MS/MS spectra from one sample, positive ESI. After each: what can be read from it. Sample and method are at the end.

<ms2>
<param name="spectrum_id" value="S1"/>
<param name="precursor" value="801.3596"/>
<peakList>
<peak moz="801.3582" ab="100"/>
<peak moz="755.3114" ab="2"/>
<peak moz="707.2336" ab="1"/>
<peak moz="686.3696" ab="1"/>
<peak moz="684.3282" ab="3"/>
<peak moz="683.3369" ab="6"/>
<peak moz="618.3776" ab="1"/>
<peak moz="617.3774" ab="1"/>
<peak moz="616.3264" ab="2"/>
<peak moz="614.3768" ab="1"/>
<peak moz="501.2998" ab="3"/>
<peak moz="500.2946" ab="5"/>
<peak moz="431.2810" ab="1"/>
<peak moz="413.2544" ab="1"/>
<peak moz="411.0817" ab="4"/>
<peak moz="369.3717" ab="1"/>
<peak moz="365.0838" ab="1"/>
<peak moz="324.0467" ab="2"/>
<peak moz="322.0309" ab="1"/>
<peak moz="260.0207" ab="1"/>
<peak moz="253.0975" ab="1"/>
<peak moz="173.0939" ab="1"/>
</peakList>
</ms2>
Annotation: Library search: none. No formula scored well. Observed at 4.5 min.

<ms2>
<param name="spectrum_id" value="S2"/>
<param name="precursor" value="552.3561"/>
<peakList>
<peak moz="516.3352" ab="14" assignment="C30H46NO6+ (2 H2O lost)"/>
<peak moz="453.2799" ab="7"/>
<peak moz="355.2649" ab="19" assignment="C24H35O2+"/>
<peak moz="337.2559" ab="20"/>
<peak moz="320.2503" ab="8"/>
<peak moz="237.1672" ab="7" assignment="C18H21+"/>
<peak moz="229.1633" ab="7"/>
<peak moz="182.0854" ab="31"/>
<peak moz="165.0565" ab="14" assignment="C9H9O3+"/>
<peak moz="163.0808" ab="11"/>
<peak moz="162.0782" ab="100" assignment="C6H12NO4+"/>
<peak moz="161.1324" ab="14" assignment="C12H17+"/>
<peak moz="159.1199" ab="15"/>
<peak moz="157.0996" ab="7"/>
<peak moz="156.0811" ab="8" assignment="C11H10N+"/>
<peak moz="145.0982" ab="6"/>
<peak moz="144.0673" ab="83" assignment="C6H10NO3+"/>
<peak moz="136.0750" ab="12"/>
<peak moz="133.0622" ab="9"/>
<peak moz="116.0701" ab="9" assignment="C5H10NO2+"/>
<peak moz="102.0546" ab="23" assignment="C4H8NO2+"/>
<peak moz="84.0431" ab="10"/>
</peakList>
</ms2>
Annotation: Likely formula C30H49NO8 ([M+H]+, ion C30H50NO8+). Class: Steroids and steroid derivatives. Observed at 4.5 min.
Candidates for C30H49NO8 [M+H]+, with the chance of each: 10% COC(=O)C(CCC(=O)O)NC(=O)CCC(C)C1CCC2C3C(O)C(O)C4CC(O)CCC4(C)C3CCC12C (in silico) | 5% CC(CCC(=O)NC(CCCC(=O)O)C(=O)O)C1CCC2C3C(O)C(O)C4CC(O)CCC4(C)C3CCC12C (in silico) | 85% not listed

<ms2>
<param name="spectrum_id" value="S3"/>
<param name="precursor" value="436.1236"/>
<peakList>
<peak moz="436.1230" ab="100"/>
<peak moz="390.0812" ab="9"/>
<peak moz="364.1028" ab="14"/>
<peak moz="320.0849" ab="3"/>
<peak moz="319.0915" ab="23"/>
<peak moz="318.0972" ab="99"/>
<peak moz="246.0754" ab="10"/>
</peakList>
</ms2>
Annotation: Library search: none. Ranked ion formulas (unconfirmed): C13H27NO13P+, score 0.19. Observed at 4.9 min.

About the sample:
Mass spectrometer: maXis
Sample metadata: run type: standard; method: maXis Q-ToF LC-MS/MS; material: synthetic conjugated bile acid mixture (bile acids CA, CDCA, DCA, HDCA, UDCA, muricholic acids with amino acids)
Data set: Synthetic Conjugated Bile Acid Mixtures qtof
Repository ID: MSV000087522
